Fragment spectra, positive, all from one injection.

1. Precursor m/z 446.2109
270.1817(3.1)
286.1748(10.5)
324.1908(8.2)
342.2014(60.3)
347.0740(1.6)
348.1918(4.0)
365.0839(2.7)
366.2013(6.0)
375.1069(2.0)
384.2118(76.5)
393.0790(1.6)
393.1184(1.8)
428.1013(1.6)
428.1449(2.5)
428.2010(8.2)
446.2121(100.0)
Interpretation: Mass differences fit H2O to 428.2010. Tentative formulas, best first: C19H32N3O9+ 0.78; C22H33NNaO7+ 0.19. If right, neutral C19H31N3O9, [M+H]+. Under C19H32N3O9+: peaks explained: 428.2010 C19H30N3O8+, 384.2118 C18H30N3O6+, 366.2013 C18H28N3O5+, 348.1918 C18H26N3O4+, 342.2014 C16H28N3O5+, 324.1908 C16H26N3O4+, 286.1748 C13H24N3O4+. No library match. Eluted at 1.6 min.

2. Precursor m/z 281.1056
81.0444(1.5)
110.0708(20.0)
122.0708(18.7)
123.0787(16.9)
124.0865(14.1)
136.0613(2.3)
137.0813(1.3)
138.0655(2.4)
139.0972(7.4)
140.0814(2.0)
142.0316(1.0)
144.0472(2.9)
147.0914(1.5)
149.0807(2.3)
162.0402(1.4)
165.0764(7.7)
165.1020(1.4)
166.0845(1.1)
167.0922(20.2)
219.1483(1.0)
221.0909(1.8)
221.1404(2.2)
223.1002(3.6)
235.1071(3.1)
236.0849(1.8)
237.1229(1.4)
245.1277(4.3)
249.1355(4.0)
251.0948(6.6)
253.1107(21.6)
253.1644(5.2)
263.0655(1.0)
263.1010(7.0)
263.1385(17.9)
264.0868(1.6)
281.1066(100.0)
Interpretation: Mass differences fit CO to 253.1107, CH2O to 251.0948. Fragments with one fitting formula: 167.0922 C7H11N4O+, 165.1020 C9H13N2O+, 149.0807 C6H13O4+, 147.0914 C9H11N2+, 140.0814 C6H10N3O+, 139.0972 C6H11N4+, 138.0655 C6H8N3O+, 137.0813 C6H9N4+, 124.0865 C6H10N3+, 122.0708 C6H8N3+, 110.0708 C5H8N3+, 81.0444 C4H5N2+. Commonly read as 110.0708 (histidine immonium), though other structures fit. Tentative formulas, best first: C12H17N4O2S+ 0.14. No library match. Eluted at 1.7 min.

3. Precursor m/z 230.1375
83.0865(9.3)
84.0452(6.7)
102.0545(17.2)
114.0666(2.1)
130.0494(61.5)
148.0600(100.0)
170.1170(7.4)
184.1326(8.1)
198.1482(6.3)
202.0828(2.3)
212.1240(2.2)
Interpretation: Fragments with one fitting formula: 170.1170 C9H16NO2+, 148.0600 C5H10NO4+, 130.0494 C5H8NO3+, 102.0545 C4H8NO2+. No confident formula. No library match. Eluted at 1.5 min.

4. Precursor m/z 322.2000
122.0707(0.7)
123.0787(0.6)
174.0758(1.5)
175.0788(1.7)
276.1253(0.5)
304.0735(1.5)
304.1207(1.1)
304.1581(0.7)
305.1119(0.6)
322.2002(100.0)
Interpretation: Best ion formula, uncertain: C18H28NO4+. This scan alone may not settle the call. Eluted at 1.3 min.

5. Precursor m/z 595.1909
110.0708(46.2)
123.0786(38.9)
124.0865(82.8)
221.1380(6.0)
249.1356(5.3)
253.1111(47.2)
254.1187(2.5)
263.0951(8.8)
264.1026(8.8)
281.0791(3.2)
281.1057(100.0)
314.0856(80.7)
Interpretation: Fragments with one fitting formula: 124.0865 C6H10N3+, 110.0708 C5H8N3+. Commonly read as 110.0708 (histidine immonium), though other structures fit. No confident formula. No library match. Eluted at 1.6 min.

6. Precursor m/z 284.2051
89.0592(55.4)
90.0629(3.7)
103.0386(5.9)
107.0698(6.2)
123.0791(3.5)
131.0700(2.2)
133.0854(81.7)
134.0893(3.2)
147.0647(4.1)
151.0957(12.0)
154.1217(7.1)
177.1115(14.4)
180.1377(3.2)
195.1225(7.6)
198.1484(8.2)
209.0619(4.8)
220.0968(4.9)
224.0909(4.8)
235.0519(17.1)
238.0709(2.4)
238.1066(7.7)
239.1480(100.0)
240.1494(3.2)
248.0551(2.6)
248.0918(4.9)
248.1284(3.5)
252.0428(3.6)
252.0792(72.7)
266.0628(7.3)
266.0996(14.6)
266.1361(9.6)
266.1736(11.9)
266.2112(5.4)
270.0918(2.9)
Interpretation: Likely formula C12H26O6 ([M+NH4]+, ion C12H30NO6+). Eluted at 1.8 min.
Peaks: 239.1480 C10H23O6+ (loss of C2H7N) | 198.1484 C11H20NO2+ (loss of CH10O4) | 195.1225 C8H19O5+ (loss of C4H11NO) | 154.1217 C9H16NO+ | 151.0957 C6H15O4+ | 147.0647 C6H11O4+ | 133.0854 C6H13O3+ | 107.0698 C4H11O3+ | 103.0386 C4H7O3+ | 89.0592 C4H9O2+

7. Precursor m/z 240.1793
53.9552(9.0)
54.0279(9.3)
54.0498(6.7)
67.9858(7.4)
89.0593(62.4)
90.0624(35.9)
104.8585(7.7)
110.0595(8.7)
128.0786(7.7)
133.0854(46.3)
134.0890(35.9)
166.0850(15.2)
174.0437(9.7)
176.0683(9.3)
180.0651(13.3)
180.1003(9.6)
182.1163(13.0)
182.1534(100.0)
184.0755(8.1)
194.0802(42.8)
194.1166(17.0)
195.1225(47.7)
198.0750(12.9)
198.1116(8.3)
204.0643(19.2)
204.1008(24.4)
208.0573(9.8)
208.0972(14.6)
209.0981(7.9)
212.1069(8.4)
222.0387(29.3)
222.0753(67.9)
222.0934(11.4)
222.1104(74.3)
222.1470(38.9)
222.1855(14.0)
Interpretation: Best ion formula, uncertain: C10H26NO5+. This scan alone may not settle the call. Eluted at 1.4 min.

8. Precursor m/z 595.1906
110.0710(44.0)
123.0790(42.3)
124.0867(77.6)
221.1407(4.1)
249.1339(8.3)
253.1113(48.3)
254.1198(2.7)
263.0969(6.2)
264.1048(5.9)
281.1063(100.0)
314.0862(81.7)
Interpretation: Fragments with one fitting formula: 124.0867 C6H10N3+, 110.0710 C5H8N3+. Commonly read as 110.0710 (histidine immonium), though other structures fit. Tentative formulas, best first: C32H28FN6O3S+ 0.50. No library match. Eluted at 1.2 min.

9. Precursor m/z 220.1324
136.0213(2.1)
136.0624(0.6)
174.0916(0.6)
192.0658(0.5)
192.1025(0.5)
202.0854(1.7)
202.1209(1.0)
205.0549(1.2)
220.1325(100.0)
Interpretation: The ion is C13H18NO2+. This scan alone may not settle the call. Eluted at 1.3 min.

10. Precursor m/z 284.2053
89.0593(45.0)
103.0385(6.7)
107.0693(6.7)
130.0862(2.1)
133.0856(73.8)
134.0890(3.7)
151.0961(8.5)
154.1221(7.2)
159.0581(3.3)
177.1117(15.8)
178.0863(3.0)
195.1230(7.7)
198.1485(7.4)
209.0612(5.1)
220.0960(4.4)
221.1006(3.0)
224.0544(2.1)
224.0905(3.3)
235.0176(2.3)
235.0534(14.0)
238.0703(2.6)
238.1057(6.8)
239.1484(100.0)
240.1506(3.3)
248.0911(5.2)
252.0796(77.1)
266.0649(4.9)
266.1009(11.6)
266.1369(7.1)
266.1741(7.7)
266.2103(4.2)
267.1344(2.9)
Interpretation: Likely formula C12H26O6 ([M+NH4]+, ion C12H30NO6+). Eluted at 1.8 min.
Peaks: 239.1484 C10H23O6+ (loss of C2H7N) | 198.1485 C11H20NO2+ (loss of CH10O4) | 195.1230 C8H19O5+ (loss of C4H11NO) | 154.1221 C9H16NO+ | 151.0961 C6H15O4+ | 133.0856 C6H13O3+ | 107.0693 C4H11O3+ | 103.0385 C4H7O3+ | 89.0593 C4H9O2+

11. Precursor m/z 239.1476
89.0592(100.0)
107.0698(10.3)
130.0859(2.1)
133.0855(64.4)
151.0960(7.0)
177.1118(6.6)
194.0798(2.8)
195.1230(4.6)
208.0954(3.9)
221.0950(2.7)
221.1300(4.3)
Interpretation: [M+H]+ of C10H22O6, probably pentaethylene glycol, OCCOCCOCCOCCOCCO. Likely class: Organooxygen compounds. Eluted at 1.6 min.
Possible structures for C10H22O6 [M+H]+ (probability): pentaethylene glycol, OCCOCCOCCOCCOCCO: 84% | something else: 16%
Peaks: 195.1230 C8H19O5+ (loss of C2H4O) | 177.1118 C8H17O4+ from *CCOCCOCCOCCO | 151.0960 C6H15O4+ from *OCCOCCOCCO | 133.0855 C6H13O3+ from *CCOCCOCCO | 107.0698 C4H11O3+ from *OCCOCCO | 89.0592 C4H9O2+ from *CCOCCO

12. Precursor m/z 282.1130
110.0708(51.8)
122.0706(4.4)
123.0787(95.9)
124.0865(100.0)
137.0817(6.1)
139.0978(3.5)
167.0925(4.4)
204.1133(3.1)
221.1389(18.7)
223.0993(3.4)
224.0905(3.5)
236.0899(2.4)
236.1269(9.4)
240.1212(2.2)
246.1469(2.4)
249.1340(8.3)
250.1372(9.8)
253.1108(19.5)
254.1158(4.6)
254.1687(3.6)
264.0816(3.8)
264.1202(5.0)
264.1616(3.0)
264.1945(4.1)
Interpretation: Fragments with one fitting formula: 137.0817 C6H9N4+, 124.0865 C6H10N3+, 110.0708 C5H8N3+. Commonly read as 110.0708 (histidine immonium), though other structures fit. No confident formula. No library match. Eluted at 1.4 min.

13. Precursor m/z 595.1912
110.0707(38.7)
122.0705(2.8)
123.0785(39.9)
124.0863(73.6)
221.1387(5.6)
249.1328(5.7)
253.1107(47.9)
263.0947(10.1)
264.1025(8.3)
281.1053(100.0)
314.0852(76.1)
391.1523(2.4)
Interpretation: Fragments with one fitting formula: 124.0863 C6H10N3+, 110.0707 C5H8N3+. Commonly read as 110.0707 (histidine immonium), though other structures fit. No confident formula. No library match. Eluted at 1.5 min.

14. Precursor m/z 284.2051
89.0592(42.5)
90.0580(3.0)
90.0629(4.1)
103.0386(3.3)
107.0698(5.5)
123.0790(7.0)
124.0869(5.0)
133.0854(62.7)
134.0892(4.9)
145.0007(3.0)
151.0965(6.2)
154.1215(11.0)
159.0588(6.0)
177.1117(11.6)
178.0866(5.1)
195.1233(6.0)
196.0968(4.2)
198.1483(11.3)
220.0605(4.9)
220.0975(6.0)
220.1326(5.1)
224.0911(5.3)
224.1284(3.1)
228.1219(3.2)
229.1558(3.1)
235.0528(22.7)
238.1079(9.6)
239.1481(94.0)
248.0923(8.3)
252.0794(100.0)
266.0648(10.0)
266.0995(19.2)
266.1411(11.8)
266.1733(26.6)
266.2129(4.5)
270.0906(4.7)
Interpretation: Likely formula C12H26O6 ([M+NH4]+, ion C12H30NO6+). Eluted at 1.6 min.
Peaks: 239.1481 C10H23O6+ (loss of C2H7N) | 198.1483 C11H20NO2+ (loss of CH10O4) | 154.1215 C9H16NO+ | 151.0965 C6H15O4+ | 133.0854 C6H13O3+ | 123.0790 C8H11O+ | 107.0698 C4H11O3+ | 89.0592 C4H9O2+

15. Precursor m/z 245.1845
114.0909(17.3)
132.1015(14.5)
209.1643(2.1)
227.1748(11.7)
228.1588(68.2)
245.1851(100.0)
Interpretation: [M+H]+ of C12H24N2O3, probably N-(6-aminohexanoyl)-6-aminohexanoic acid, NCCCCCC(=O)NCCCCCC(=O)O. Likely class: Fatty Acyls. Eluted at 1.5 min.
Possible structures for C12H24N2O3 [M+H]+ (probability): N-(6-aminohexanoyl)-6-aminohexanoic acid, NCCCCCC(=O)NCCCCCC(=O)O: 73% | something else: 27%
Peaks: 245.1851 C12H25N2O3+ (precursor) | 228.1588 C12H22NO3+ (loss of NH3) | 227.1748 C12H23N2O2+ (loss of H2O) | 132.1015 C6H14NO2+ from *NCCCCCC(=O)O | 114.0909 C6H12NO+ from *C(=O)CCCCCN

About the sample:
Source given for the study: environmental samples
Instrument: LTQ Orbitrap Elite
This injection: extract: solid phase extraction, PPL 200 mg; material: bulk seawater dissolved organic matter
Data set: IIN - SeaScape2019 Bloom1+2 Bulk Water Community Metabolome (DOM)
